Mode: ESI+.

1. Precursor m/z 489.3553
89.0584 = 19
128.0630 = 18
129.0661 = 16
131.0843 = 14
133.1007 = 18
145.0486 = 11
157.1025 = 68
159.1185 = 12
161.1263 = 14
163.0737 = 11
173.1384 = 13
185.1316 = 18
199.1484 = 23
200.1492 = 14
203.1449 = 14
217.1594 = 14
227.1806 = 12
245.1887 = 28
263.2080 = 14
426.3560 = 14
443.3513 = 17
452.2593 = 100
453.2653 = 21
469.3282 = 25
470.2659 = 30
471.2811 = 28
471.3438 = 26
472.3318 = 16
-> Ion formula probably C30H49O5+. A better scan would help confirm this. RT = 4.2 min

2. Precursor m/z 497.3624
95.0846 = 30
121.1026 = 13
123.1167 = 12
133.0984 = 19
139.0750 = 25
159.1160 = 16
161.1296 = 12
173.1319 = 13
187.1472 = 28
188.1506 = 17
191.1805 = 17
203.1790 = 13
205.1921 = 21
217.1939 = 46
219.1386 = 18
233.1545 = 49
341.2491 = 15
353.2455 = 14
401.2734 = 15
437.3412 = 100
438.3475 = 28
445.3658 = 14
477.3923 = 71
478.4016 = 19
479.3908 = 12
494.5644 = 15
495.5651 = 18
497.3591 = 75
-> Ion formula probably C32H49O4+. RT = 8.3 min

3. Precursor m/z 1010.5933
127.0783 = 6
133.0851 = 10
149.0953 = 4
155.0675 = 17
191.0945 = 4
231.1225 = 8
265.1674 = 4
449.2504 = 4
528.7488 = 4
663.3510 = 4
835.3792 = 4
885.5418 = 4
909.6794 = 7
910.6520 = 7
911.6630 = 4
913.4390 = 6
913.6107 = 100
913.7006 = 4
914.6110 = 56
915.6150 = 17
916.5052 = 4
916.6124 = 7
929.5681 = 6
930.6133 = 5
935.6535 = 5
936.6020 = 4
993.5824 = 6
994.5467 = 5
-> Ion formula probably C46H94NO18P2+. Another ion of the same compound would help confirm this. RT = 5.7 min

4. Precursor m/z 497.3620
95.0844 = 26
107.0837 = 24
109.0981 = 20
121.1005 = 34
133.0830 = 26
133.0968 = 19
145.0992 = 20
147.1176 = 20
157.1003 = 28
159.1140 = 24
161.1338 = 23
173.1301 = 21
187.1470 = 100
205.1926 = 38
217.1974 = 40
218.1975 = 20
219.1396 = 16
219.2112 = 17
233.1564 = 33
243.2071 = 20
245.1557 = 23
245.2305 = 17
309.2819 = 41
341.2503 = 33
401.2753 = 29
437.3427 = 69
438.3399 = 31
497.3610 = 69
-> The ion is C32H49O4+. RT = 7.4 min

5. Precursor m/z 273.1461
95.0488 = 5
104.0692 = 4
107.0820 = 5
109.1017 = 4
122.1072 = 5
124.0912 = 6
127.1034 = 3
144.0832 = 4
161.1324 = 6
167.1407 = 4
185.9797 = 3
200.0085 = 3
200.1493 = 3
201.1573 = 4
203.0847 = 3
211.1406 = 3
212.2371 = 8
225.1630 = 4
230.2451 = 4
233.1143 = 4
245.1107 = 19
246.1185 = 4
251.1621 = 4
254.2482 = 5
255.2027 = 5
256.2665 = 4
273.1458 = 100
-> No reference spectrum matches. Formula: undetermined. Small ions: 161.1324 C12H17+, 95.0488 C6H7O+. RT = 5.0 min

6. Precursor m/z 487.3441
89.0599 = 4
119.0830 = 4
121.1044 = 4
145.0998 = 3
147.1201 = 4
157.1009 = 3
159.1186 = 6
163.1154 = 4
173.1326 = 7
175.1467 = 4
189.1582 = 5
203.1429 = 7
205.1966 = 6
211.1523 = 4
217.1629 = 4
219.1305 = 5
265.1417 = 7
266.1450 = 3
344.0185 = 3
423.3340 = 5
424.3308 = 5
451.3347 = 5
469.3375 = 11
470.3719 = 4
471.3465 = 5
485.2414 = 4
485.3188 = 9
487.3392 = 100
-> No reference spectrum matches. Formula: undetermined. Small ions: 157.1009 C12H13+, 89.0599 C4H9O2+. RT = 4.6 min

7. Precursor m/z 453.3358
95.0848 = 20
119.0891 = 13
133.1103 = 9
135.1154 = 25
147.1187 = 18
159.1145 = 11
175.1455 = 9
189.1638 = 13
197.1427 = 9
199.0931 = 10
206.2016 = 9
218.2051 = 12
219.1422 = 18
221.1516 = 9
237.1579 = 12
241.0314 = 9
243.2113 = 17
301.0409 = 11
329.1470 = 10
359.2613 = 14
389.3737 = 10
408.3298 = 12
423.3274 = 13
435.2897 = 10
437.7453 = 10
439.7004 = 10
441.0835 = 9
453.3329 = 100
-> Ion formula probably C30H45O3+. RT = 4.4 min

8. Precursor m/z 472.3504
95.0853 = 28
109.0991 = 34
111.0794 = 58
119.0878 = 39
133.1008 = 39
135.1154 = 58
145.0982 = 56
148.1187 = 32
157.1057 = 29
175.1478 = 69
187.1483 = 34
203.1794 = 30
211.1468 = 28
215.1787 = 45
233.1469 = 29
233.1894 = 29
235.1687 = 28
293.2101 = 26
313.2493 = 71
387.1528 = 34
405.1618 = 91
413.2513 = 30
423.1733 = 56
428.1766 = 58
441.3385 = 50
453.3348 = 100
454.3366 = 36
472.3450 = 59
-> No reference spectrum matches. Formula: undetermined. Small ions: 133.1008 C10H13+, 95.0853 C7H11+. RT = 5.4 min

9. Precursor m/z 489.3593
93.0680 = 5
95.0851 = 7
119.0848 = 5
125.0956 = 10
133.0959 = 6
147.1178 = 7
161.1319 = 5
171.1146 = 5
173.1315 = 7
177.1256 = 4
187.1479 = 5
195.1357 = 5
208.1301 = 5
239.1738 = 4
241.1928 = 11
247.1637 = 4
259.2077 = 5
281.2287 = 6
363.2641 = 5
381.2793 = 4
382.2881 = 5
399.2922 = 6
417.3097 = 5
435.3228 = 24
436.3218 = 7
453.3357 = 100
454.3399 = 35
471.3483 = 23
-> Ion formula probably C30H49O5+. Another ion of the same compound would help confirm this. RT = 6.0 min.
Annotated peaks: 453.3357: C30H45O3+ loss of 2 H2O; 435.3228: C30H43O2+ loss of 3 H2O; 187.1479: C14H19+; 173.1315: C13H17+; 161.1319: C12H17+; 125.0956: C8H13O+; 119.0848: C9H11+; 95.0851: C7H11+

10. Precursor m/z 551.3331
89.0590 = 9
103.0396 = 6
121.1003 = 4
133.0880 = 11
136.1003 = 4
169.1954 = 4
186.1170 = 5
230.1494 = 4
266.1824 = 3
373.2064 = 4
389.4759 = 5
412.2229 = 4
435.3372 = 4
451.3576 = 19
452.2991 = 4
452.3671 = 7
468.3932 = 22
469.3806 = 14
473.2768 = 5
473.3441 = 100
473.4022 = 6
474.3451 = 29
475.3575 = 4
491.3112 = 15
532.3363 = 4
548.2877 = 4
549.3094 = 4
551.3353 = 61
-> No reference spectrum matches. Formula: undetermined. Losses from the precursor: C2H4O2 to 491.3112. Small ions: 89.0590 C4H9O2+. RT = 5.5 min

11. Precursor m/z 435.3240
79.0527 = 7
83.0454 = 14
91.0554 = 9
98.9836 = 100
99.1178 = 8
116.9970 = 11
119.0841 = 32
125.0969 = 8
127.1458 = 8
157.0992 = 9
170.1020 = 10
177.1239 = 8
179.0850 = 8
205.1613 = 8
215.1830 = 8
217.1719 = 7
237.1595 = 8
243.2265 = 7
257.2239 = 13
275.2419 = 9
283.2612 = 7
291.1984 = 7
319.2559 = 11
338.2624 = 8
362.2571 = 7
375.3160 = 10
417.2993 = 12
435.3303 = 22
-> Ion formula probably C28H44NaO2+. Another ion of the same compound would help confirm this. RT = 7.9 min.
Annotated peaks: 283.2612: C18H35O2+ loss of C10H9Na; 179.0850: C14H11+; 177.1239: C10H18NaO+; 119.0841: C9H11+; 83.0454: C3H8NaO+

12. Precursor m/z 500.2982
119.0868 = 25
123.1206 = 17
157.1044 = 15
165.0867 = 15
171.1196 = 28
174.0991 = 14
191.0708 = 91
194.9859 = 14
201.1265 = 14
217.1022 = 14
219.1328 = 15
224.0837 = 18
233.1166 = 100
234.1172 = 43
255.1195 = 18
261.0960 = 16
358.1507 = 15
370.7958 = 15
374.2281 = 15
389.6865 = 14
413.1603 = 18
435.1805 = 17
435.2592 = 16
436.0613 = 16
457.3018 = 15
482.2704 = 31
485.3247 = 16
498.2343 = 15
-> Ion formula probably C27H43NNaO6+. RT = 4.7 min

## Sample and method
Source: Homo sapiens
Acquired on: maXis
Study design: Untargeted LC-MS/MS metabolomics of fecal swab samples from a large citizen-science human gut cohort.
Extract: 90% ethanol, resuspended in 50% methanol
Material: feces
Clinical group: unhealthy (not otherwise specified)
Data set: AmericanGut3K dataset
Keywords: Fecal
